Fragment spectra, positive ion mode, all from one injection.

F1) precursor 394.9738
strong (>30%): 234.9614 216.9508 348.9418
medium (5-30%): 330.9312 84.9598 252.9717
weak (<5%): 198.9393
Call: Reads as inorganic or metal-containing ion. (p = 0.80). RT 0.6 min.

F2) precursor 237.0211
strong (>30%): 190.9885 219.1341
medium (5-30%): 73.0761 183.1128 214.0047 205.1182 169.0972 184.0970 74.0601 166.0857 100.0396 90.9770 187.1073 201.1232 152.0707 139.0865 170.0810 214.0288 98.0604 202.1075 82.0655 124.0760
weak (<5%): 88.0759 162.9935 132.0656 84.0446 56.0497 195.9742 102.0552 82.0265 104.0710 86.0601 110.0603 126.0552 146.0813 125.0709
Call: No confident match or formula. RT 0.6 min.

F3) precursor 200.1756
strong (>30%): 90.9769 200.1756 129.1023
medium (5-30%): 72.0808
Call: The ion is C10H22N3O+. This scan alone may not settle the call. RT 0.7 min.

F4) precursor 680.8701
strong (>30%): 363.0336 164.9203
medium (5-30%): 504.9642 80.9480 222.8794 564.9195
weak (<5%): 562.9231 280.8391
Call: Reads as inorganic or metal-containing ion. (p = 0.80). RT 0.7 min.

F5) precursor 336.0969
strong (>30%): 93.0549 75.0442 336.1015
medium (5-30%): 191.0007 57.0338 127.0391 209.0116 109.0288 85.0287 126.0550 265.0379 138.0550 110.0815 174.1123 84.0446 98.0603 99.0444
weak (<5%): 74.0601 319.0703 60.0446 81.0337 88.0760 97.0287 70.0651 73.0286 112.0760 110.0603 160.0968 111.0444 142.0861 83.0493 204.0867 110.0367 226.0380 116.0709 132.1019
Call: Tentatively O=S(=O)(O)CC1OC(OCC(O)CO)C(O)C(O)C1O or a related isomer (C9H18O10S, [M+NH4]+). Likely class: Glycerolipids. (p = 0.65). RT 0.7 min.
Peaks: 57.0338: C3H5O+; 75.0442: C3H7O2+; 81.0337: C5H5O+; 85.0287: C4H5O2+; 93.0549: C3H9O3+; 97.0287: C5H5O2+; 99.0444: C5H7O2+; 109.0288: C6H5O2+; 127.0391: C6H7O3+; 174.1123: C8H16NO3+; 191.0007: C6H7O5S+; 209.0116: C6H9O6S+; 265.0379: C9H13O7S+; 319.0703: C9H19O10S+
Structure candidates for C9H18O10S [M+NH4]+, most likely first: O=S(=O)(O)CC1OC(OCC(O)CO)C(O)C(O)C1O (65%); O=S(=O)(O)CC1OC(OC(CO)CO)C(O)C(O)C1O (9%); something else (26%)

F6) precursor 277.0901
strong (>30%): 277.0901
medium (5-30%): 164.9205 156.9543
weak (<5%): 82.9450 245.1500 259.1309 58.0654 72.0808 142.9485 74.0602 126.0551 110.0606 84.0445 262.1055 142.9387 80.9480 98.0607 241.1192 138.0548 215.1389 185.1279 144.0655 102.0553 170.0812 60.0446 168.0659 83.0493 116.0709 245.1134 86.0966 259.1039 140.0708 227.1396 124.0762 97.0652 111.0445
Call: Ion formula probably C9H18NaO8+. Another ion of the same compound would help confirm this. RT 0.8 min.

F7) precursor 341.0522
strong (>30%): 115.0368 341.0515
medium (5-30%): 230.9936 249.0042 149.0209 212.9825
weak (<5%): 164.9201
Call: Tentatively O=S(=O)(O)CC1OC(OCC(O)CO)C(O)C(O)C1O or a related isomer (C9H18O10S, [M+Na]+). Likely class: Glycerolipids. (p = 0.70). RT 0.8 min.
Peaks: 115.0368: C3H8NaO3+; 249.0042: C6H10NaO7S+; 341.0515: precursor
Structure candidates for C9H18O10S [M+Na]+, most likely first: O=S(=O)(O)CC1OC(OCC(O)CO)C(O)C(O)C1O (70%); O=S(=O)(O)CC1OC(OC(CO)CO)C(O)C(O)C1O (13%); something else (17%)

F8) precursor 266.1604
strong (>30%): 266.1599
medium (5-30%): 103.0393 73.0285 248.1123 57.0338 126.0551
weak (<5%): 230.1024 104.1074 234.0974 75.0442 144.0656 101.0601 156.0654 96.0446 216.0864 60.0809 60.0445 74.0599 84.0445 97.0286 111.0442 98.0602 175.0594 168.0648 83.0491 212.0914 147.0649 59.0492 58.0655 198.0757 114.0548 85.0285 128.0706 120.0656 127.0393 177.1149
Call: Likely formula C11H24NO6 ([M]+, ion C11H24NO6+). (p = 0.87). RT 0.9 min.
Peaks: 57.0338: C3H5O+; 58.0655: C3H8N+; 59.0492: C3H7O+; 60.0445: C2H6NO+; 60.0809: C3H10N+; 73.0285: C3H5O2+; 74.0599: C3H8NO+; 75.0442: C3H7O2+; 83.0491: C5H7O+; 84.0445: C4H6NO+; 85.0285: C4H5O2+; 96.0446: C5H6NO+; 97.0286: C5H5O2+; 98.0602: C5H8NO+; 101.0601: C5H9O2+; 103.0393: C4H7O3+; 104.1074: C5H14NO+; 111.0442: C6H7O2+; 114.0548: C5H8NO2+; 120.0656: C4H10NO3+; 126.0551: C6H8NO2+; 127.0393: C6H7O3+; 128.0706: C6H10NO2+; 144.0656: C6H10NO3+; 147.0649: C6H11O4+; 168.0648: C8H10NO3+; 266.1599: precursor

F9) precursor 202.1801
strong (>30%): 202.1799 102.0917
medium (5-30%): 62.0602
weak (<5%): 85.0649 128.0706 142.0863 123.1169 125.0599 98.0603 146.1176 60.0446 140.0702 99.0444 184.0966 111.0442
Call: Likely 4-Hydroxy-1-(2-hydroxyethyl)-2,2,6,6-tetramethylpiperidine, CC1(C)CC(O)CC(C)(C)N1CCO (C11H23NO2, [M+H]+). Likely class: Piperidines. (p = 0.76). RT 1.0 min.
Peaks: 60.0446: C2H6NO+; 62.0602: C2H8NO+; 85.0649: C5H9O+; 98.0603: C5H8NO+; 102.0917: C5H12NO+; 123.1169: C9H15+; 146.1176: C7H16NO2+; 202.1799: precursor
Structure candidates for C11H23NO2 [M+H]+, most likely first: 4-Hydroxy-1-(2-hydroxyethyl)-2,2,6,6-tetramethylpiperidine, CC1(C)CC(O)CC(C)(C)N1CCO (76%); 1-(2-hydroxyethyl)-2,2,5,6-tetramethylpiperidin-4-ol, CC1C(O)CC(C)(C)N(CCO)C1C (4%); 1-(2-hydroxyethyl)-2,2,5,5-tetramethylpiperidin-4-ol, CC1(C)CN(CCO)C(C)(C)CC1O (4%); something else (16%)

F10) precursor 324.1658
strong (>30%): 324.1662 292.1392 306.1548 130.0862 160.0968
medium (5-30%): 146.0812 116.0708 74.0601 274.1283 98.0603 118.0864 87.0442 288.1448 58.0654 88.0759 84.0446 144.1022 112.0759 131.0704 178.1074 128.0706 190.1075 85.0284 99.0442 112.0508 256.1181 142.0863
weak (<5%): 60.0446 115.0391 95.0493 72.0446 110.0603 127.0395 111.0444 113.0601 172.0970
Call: The ion is C13H26NO8+. Likely class: Organooxygen compounds. This scan alone may not settle the call. (p = 0.98). RT 1.0 min.
Peaks: 58.0654: C3H8N+; 60.0446: C2H6NO+; 72.0446: C3H6NO+; 74.0601: C3H8NO+; 84.0446: C4H6NO+; 85.0284: C4H5O2+; 87.0442: C4H7O2+; 88.0759: C4H10NO+; 95.0493: C6H7O+; 98.0603: C5H8NO+; 99.0442: C5H7O2+; 110.0603: C6H8NO+; 111.0444: C6H7O2+; 112.0759: C6H10NO+; 113.0601: C6H9O2+; 115.0391: C5H7O3+; 116.0708: C5H10NO2+; 118.0864: C5H12NO2+; 127.0395: C6H7O3+; 128.0706: C6H10NO2+; 130.0862: C6H12NO2+; 131.0704: C6H11O3+; 142.0863: C7H12NO2+; 144.1022: C7H14NO2+; 146.0812: C6H12NO3+; 160.0968: C7H14NO3+; 172.0970: C8H14NO3+; 178.1074: C7H16NO4+; 190.1075: C8H16NO4+; 256.1181: C12H18NO5+; 274.1283: C12H20NO6+; 288.1448: C13H22NO6+; 292.1392: C12H22NO7+; 306.1548: C13H24NO7+; 324.1662: precursor

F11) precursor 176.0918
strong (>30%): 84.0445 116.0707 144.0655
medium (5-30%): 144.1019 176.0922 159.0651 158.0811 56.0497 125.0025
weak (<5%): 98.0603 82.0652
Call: Tentatively dimethyl 2-aminopentanedioate, COC(=O)CCC(N)C(=O)OC (C7H13NO4, [M+H]+). Likely class: Carboxylic acids and derivatives. (p = 0.70). RT 1.1 min.
Peaks: 56.0497: C3H6N+; 84.0445: C4H6NO+; 98.0603: C5H8NO+; 116.0707: C5H10NO2+; 144.0655: C6H10NO3+; 158.0811: C7H12NO3+; 159.0651: C7H11O4+; 176.0922: precursor
Structure candidates for C7H13NO4 [M+H]+, most likely first: dimethyl 2-aminopentanedioate, COC(=O)CCC(N)C(=O)OC (70%); something else (30%)

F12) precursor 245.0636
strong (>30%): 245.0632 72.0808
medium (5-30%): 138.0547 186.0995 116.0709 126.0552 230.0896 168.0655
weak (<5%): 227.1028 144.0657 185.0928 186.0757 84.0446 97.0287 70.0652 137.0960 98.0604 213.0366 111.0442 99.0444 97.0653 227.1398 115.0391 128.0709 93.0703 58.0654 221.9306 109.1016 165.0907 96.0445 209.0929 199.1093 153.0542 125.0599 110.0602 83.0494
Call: Fragments with one fitting formula: 126.0552 C6H8NO2+, 98.0604 C5H8NO+, 84.0446 C4H6NO+, 70.0652 C4H8N+. RT 1.2 min.

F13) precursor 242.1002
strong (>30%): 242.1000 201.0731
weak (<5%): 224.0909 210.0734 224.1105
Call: Likely formula C9H17NO5 ([M+Na]+, ion C9H17NNaO5+). Likely class: Organooxygen compounds. Another ion of the same compound would help confirm this. (p = 0.89). RT 1.2 min.
Peaks: 201.0731: C7H14NaO5+; 210.0734: C8H13NNaO4+; 242.1000: precursor

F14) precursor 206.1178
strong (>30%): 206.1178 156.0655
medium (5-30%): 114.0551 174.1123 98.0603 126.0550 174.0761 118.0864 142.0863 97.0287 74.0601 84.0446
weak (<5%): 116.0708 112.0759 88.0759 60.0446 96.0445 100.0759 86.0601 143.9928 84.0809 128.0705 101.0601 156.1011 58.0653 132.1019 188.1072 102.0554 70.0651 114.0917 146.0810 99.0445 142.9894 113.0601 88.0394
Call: Likely formula C12H15NO2 ([M+H]+, ion C12H16NO2+). (p = 0.83). RT 1.2 min.
Peaks: 58.0653: C3H8N+; 60.0446: C2H6NO+; 74.0601: C3H8NO+; 84.0446: C4H6NO+; 84.0809: C5H10N+; 86.0601: C4H8NO+; 88.0759: C4H10NO+; 96.0445: C5H6NO+; 97.0287: C5H5O2+; 98.0603: C5H8NO+; 100.0759: C5H10NO+; 101.0601: C5H9O2+; 112.0759: C6H10NO+; 114.0551: C5H8NO2+; 116.0708: C5H10NO2+; 118.0864: C5H12NO2+; 126.0550: C6H8NO2+; 128.0705: C6H10NO2+; 142.0863: C7H12NO2+; 156.1011: C8H14NO2+; 188.1072: C12H14NO+; 206.1178: precursor

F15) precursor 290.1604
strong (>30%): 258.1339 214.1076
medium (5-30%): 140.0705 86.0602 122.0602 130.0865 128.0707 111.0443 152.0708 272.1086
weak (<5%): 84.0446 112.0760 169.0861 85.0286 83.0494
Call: Likely formula C13H23NO6 ([M+H]+, ion C13H24NO6+). (p = 0.87). RT 1.3 min.
Peaks: 84.0446: C4H6NO+; 86.0602: C4H8NO+; 111.0443: C6H7O2+; 112.0760: C6H10NO+; 122.0602: C7H8NO+; 128.0707: C6H10NO2+; 130.0865: C6H12NO2+; 140.0705: C7H10NO2+; 152.0708: C8H10NO2+; 214.1076: C10H16NO4+; 258.1339: C12H20NO5+

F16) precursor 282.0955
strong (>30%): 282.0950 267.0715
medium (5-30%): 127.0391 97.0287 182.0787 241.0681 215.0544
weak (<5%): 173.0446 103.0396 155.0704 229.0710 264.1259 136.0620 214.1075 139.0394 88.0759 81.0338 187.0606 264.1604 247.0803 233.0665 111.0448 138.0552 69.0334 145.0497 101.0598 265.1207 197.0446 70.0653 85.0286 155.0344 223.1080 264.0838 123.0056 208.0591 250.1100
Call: Likely formula C11H17NO6 ([M+Na]+, ion C11H17NNaO6+). Likely class: Carboxylic acids and derivatives. Another ion of the same compound would help confirm this. (p = 0.89). RT 1.5 min.
Peaks: 69.0334: C4H5O+; 70.0653: C4H8N+; 81.0338: C5H5O+; 85.0286: C4H5O2+; 88.0759: C4H10NO+; 97.0287: C5H5O2+; 101.0598: C5H9O2+; 103.0396: C4H7O3+; 111.0448: C6H7O2+; 123.0056: C4H4NaO3+; 127.0391: C6H7O3+; 138.0552: C7H8NO2+; 139.0394: C7H7O3+; 145.0497: C6H9O4+; 155.0344: C7H7O4+; 155.0704: C8H11O3+; 173.0446: C7H9O5+; 182.0787: C7H13NNaO3+; 187.0606: C8H11O5+; 197.0446: C9H9O5+; 208.0591: C8H11NNaO4+; 214.1075: C10H16NO4+; 215.0544: C9H11O6+; 229.0710: C10H13O6+; 241.0681: C9H14NaO6+; 264.0838: C11H15NNaO5+; 267.0715: C10H14NNaO6+•; 282.0950: precursor

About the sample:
Listed for the study as a whole: environmental samples, Synechococcus
Instrument: Q Exactive
Sample metadata: method: positive mode, Q Exactive, MS2 DDA; material: marine DOM extract with 15 ug/mL algae extract added
Project: DOM LCMS Interlab Ring Trial - Lab 2
